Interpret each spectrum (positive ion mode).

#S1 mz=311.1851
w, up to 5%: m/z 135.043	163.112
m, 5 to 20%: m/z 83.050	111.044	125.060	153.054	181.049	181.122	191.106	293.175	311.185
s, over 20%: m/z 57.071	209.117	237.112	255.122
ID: C17H27O5+; most likely C17H26O5 as [M+H]+. No structure assigned. RT 5.3 min.
Peaks:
  57.071: C4H9+
  83.050: C5H7O+
  111.044: C6H7O2+
  125.060: C7H9O2+
  153.054: C8H9O3+
  163.112: C11H15O+
  181.049: C9H9O4+
  181.122: C11H17O2+
  191.106: C12H15O2+
  209.117: C12H17O3+
  237.112: C13H17O4+
  255.122: C13H19O5+
  293.175: C17H25O4+
  311.185: C17H27O5+ (precursor)

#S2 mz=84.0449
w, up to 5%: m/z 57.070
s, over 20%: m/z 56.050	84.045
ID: C4H6NO+; most likely C4H5NO as [M+H]+. No structure assigned. This scan alone may not settle the call. RT 5.4 min.
Peaks:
  56.050: C3H6N+
  84.045: C4H6NO+ (precursor)

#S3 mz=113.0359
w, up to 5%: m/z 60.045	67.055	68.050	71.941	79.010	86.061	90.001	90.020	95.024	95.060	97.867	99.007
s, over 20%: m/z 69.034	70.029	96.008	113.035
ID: [M+H]+ of C4H4N2O2; best candidate, uncertain: Uracil, O=c1cc[nH]c(=O)[nH]1. RT 5.4 min.
Peaks:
  70.029: C3H4NO+
  95.024: C4H3N2O+
  96.008: C4H2NO2+
  113.035: C4H5N2O2+ (precursor)
Ranked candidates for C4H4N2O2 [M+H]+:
  Uracil, O=c1cc[nH]c(=O)[nH]1 0.52
  something else 0.48

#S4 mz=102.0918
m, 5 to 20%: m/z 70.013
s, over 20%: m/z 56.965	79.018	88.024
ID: Ion formula probably C5H12NO+. This spectrum alone may not be enough to confirm it. Much of the strong signal is not assigned to this ion. RT 5.4 min.

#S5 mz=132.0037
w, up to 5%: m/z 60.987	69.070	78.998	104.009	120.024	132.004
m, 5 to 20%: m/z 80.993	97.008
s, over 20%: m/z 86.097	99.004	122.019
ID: Likely magnesium adduct ion: MgC4H5O2Na+. RT 5.4 min.

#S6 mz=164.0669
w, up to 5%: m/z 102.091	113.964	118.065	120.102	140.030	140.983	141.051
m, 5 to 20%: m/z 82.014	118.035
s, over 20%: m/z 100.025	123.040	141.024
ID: Likely magnesium adduct ion: MgC6H10N3O+. RT 5.4 min.

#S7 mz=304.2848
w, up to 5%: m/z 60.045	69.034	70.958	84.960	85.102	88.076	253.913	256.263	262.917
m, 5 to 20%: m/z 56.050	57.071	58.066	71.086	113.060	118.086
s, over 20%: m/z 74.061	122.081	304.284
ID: C17H38NO3+; most likely C17H37NO3 as [M+H]+. No structure assigned. Class: Organonitrogen compounds. RT 5.4 min.
Peaks:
  56.050: C3H6N+
  57.071: C4H9+
  58.066: C3H8N+
  60.045: C2H6NO+
  71.086: C5H11+
  74.061: C3H8NO+
  85.102: C6H13+
  88.076: C4H10NO+
  113.060: C6H9O2+
  118.086: C5H12NO2+
  122.081: C4H12NO3+
  256.263: C16H34NO+
  304.284: C17H38NO3+ (precursor)
Ranked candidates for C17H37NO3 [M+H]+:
  N,N-bis(2-hydroxyethyl)tridecan-1-amine oxide, CCCCCCCCCCCCC[N+]([O-])(CCO)CCO 0.49
  something else 0.51

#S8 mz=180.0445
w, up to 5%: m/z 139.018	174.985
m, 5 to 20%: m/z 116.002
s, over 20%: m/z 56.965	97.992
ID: Likely calcium adduct ion: CaC6H10N3O+. RT 5.5 min.

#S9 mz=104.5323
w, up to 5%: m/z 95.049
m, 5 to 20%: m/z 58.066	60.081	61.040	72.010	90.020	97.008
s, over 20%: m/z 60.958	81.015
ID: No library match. No confident formula. RT 5.5 min.

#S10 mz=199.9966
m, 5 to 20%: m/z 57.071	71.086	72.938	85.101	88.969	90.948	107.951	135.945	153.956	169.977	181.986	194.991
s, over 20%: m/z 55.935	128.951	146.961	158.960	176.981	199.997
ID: Reads as inorganic or metal-containing ion. RT 5.5 min.

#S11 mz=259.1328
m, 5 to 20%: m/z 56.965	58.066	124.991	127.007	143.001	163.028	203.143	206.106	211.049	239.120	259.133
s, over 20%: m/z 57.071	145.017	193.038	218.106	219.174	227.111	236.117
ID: Ion formula probably C16H19O3+. This spectrum alone may not be enough to confirm it. Much of the strong signal is not assigned to this ion. RT 5.5 min.

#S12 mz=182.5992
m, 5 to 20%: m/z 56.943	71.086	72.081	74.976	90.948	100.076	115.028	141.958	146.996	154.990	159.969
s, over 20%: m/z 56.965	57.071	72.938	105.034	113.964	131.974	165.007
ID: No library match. No confident formula. RT 5.5 min.

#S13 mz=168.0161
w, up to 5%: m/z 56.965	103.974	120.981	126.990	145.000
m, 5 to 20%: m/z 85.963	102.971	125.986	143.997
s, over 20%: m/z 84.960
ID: Reads as inorganic or metal-containing ion. RT 5.5 min.

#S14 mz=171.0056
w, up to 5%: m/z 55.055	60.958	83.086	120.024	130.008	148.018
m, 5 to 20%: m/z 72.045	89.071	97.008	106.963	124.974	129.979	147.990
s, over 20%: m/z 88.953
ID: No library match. No confident formula. RT 5.5 min.

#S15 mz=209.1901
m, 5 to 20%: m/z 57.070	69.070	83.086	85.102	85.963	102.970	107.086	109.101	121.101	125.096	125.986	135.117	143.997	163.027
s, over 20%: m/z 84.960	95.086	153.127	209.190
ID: The ion is C14H25O+. Much of the strong signal is not assigned to this ion. RT 5.5 min.

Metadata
Instrument: Q Exactive Plus
Preparation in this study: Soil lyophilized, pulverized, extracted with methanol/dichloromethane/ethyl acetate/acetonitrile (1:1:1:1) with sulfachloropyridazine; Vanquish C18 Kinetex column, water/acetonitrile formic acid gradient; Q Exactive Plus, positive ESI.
Run details: material: backyard soil; state: OK; setting: city: Binger; extract: methanol/dichloromethane/ethyl acetate/acetonitrile 1:1:1:1; method: C18 reverse phase, positive mode, Q Exactive Plus
Title: Universtiy of Oklahoma USA soils 2019
